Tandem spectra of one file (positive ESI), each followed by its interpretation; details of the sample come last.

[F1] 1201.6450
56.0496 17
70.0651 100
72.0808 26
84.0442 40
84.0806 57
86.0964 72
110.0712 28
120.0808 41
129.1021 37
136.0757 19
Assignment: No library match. No formula scored well. Fragments with one fitting formula: 136.0757 C8H10NO+, 129.1021 C6H13N2O+, 120.0808 C8H10N+, 110.0712 C5H8N3+, 86.0964 C5H12N+, 84.0806 C5H10N+, 84.0442 C4H6NO+, 72.0808 C4H10N+, 70.0651 C4H8N+, 56.0496 C3H6N+. Commonly read as 136.0757 (tyrosine immonium), 120.0808 (phenylalanine immonium), 110.0712 (histidine immonium), though other structures fit. Observed at 309 s.

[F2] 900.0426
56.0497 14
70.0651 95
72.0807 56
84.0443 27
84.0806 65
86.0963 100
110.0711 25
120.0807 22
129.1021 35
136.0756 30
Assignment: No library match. No formula scored well. Fragments with one fitting formula: 136.0756 C8H10NO+, 129.1021 C6H13N2O+, 120.0807 C8H10N+, 110.0711 C5H8N3+, 86.0963 C5H12N+, 84.0806 C5H10N+, 84.0443 C4H6NO+, 72.0807 C4H10N+, 70.0651 C4H8N+, 56.0497 C3H6N+. Commonly read as 136.0756 (tyrosine immonium), 120.0807 (phenylalanine immonium), 110.0711 (histidine immonium), though other structures fit. Observed at 309 s.

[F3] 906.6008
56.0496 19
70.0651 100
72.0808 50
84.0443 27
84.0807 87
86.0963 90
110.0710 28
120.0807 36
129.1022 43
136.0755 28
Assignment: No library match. No formula scored well. Fragments with one fitting formula: 136.0755 C8H10NO+, 129.1022 C6H13N2O+, 120.0807 C8H10N+, 110.0710 C5H8N3+, 86.0963 C5H12N+, 84.0807 C5H10N+, 84.0443 C4H6NO+, 72.0808 C4H10N+, 70.0651 C4H8N+, 56.0496 C3H6N+. Commonly read as 136.0755 (tyrosine immonium), 120.0807 (phenylalanine immonium), 110.0710 (histidine immonium), though other structures fit. Observed at 309 s.

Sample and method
Source: Mus musculus
Acquired on: Q Exactive
Study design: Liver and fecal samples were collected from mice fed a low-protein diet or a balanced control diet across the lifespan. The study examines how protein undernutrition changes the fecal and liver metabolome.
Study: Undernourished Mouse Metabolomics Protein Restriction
